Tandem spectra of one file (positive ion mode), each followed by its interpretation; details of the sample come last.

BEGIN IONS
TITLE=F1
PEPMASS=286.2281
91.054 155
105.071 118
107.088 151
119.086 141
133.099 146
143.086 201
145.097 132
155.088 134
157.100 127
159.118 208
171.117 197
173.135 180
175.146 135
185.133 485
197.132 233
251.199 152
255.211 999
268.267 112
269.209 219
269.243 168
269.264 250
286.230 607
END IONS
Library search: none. No formula scored well. Small ions: 171.117 C13H15+, 143.086 C11H11+, 91.054 C7H7+. Often a marker: 91.054 (benzyl or tropylium); isomers are possible. tR 2.6 min.

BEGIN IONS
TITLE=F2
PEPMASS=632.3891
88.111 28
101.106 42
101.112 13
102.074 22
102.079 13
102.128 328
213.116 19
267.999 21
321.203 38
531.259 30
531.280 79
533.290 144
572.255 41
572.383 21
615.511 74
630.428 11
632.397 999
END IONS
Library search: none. No formula scored well. Small ions: 102.128 C6H16N+, 88.111 C5H14N+. tR 2.6 min.

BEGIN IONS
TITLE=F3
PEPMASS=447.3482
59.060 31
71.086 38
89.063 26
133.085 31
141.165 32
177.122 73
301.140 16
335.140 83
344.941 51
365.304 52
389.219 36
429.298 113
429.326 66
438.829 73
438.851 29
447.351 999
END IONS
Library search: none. No formula scored well. Small ions: 71.086 C5H11+, 59.060 C2H7N2+. tR 3.0 min.

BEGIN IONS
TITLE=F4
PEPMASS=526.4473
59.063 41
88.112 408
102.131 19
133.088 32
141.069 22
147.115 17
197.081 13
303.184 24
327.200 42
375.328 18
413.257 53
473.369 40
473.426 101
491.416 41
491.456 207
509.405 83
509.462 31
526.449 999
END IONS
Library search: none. No formula scored well. Small ions: 141.069 C11H9+, 88.112 C5H14N+. tR 4.0 min.

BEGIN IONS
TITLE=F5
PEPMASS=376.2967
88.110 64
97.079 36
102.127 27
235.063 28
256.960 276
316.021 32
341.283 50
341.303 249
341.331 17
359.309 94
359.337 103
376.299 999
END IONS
Composition C22H43KNO+; not identified further. This ion alone may not settle the call. tR 4.5 min.

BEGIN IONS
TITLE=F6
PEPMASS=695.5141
490.463 7
512.443 103
580.540 179
636.438 170 C34H64NNaO6P+ (C3H9N lost)
640.117 7
695.508 999 C37H73N2NaO6P+ (precursor)
END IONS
Composition C37H73N2NaO6P+; not identified further. tR 4.5 min.

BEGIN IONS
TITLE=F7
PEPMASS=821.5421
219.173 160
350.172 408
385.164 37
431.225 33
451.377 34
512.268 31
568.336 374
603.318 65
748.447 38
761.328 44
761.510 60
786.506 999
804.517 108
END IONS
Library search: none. No formula scored well. Mass differences fit NH3 to 804.517, H2O + NH3 to 786.506. tR 4.5 min.

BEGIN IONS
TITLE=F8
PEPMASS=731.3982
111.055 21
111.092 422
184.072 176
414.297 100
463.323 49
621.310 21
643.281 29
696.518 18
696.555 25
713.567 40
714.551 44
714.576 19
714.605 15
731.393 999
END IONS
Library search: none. No formula scored well. Small ions: 111.092 C6H11N2+, 111.055 C5H7N2O+. tR 4.7 min.

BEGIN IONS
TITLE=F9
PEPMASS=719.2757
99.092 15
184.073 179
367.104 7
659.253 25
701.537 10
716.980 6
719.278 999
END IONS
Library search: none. No formula scored well. Mass differences fit C2H4O2 to 659.253. Small ions: 99.092 C5H11N2+. tR 4.7 min.

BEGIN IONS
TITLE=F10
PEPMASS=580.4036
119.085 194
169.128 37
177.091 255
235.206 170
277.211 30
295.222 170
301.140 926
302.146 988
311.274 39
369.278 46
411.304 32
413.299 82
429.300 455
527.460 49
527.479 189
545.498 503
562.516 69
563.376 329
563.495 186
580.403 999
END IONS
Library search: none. No formula scored well. Mass differences fit NH3 to 563.376. Small ions: 119.085 C9H11+. tR 4.9 min.

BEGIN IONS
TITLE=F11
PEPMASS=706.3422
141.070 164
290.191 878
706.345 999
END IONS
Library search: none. Tentative formulas, best first: C36H52NO13+ 0.15. Small ions: 141.070 C11H9+. tR 5.0 min.

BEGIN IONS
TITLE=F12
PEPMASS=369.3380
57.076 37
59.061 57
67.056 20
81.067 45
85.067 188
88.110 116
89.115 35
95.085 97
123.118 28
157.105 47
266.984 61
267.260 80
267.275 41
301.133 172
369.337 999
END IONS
Tentative composition C23H45O3+. A better scan would help confirm this. tR 5.6 min.

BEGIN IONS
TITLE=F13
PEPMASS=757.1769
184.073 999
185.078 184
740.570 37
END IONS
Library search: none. Tentative formulas, best first: C37H34NaO16+ 0.09. tR 6.3 min.

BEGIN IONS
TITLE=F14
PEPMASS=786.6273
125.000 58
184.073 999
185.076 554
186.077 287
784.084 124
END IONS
Tentative composition C45H87NO7P+. tR 6.4 min.

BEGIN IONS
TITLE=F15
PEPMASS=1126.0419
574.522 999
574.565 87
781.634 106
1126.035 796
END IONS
Tentative composition C70H138N2NaO6+. This ion alone may not settle the call. Some main peaks are unassigned, so the spectrum may be mixed. tR 7.2 min.

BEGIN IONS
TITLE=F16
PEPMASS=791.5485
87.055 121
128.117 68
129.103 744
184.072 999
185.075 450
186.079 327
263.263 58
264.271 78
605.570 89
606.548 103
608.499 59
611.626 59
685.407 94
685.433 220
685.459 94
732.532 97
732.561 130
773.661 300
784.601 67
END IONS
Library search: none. No formula scored well. Small ions: 128.117 C6H14N3+, 87.055 C3H7N2O+. tR 7.6 min.

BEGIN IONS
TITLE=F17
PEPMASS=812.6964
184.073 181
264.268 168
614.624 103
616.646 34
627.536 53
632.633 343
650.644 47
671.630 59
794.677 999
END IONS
Composition C48H94NO8+; not identified further. tR 8.4 min.

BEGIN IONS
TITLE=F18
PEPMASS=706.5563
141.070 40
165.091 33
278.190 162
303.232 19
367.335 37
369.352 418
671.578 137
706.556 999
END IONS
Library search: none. No formula scored well. Small ions: 165.091 C10H13O2+, 141.070 C11H9+. tR 9.2 min.

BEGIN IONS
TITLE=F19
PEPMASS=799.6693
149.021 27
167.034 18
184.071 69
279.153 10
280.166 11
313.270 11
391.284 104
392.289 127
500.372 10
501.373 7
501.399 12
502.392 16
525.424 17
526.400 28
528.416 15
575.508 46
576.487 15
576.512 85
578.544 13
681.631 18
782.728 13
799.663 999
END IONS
Tentative composition C46H92N2O6P+. tR 9.4 min.

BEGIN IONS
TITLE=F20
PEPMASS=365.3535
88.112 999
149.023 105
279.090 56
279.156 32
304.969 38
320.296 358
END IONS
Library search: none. Tentative formulas, best first: C23H45N2O+ 0.32. Mass differences fit C2H7N to 320.296. Small ions: 88.112 C5H14N+. tR 9.4 min.

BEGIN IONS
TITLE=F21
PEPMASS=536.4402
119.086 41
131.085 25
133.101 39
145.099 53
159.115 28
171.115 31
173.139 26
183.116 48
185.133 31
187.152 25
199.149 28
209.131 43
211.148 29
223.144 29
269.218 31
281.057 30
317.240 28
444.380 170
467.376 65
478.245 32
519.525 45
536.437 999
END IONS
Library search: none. No formula scored well. Small ions: 173.139 C7H17N4O+, 133.101 C10H13+, 131.085 C10H11+, 119.086 C9H11+. tR 9.4 min.

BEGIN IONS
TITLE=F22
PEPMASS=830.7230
264.267 13 C18H34N+
530.537 15
531.446 35
533.456 59 C34H61O4+
535.471 55 C34H63O4+
545.459 15
548.545 17
549.488 11 C35H65O4+
557.458 21 C36H61O4+
559.470 53 C36H63O4+
561.488 31 C36H65O4+
571.475 29 C37H63O4+
573.491 95
575.503 106 C37H67O4+
587.496 15
589.517 12 C38H69O4+
601.520 74 C39H69O4+
603.539 15
812.790 113
813.700 56 C52H93O6+ (NH3 lost)
823.672 10
830.727 999 C52H96NO6+ (precursor)
END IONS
Composition C52H96NO6+; not identified further. Likely class: Glycerolipids. tR 9.9 min.

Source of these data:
Source: Homo sapiens
Clinical group: Normoglycemic
Neuropathy: Neuropathy
Material: plasma
Method: reversed-phase LC-MS QTOF positive mode
Dataset: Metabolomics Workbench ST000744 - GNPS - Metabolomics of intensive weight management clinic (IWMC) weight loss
